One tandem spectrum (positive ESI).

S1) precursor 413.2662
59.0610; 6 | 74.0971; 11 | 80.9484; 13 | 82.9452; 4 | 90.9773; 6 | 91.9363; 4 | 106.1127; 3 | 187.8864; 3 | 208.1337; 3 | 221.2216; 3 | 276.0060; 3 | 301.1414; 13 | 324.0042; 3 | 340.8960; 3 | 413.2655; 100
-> The ion is C24H38NaO4+. This scan alone may not settle the call. Retention time: 0.2 min.

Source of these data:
Species: Homo sapiens
Study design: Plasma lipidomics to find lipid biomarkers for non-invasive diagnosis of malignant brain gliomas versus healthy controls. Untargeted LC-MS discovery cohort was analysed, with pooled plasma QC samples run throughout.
Extract: chloroform/methanol (2:1)
Material: plasma
Title: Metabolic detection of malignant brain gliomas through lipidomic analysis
Keywords: Malignant brain gliomas, Lipidomics
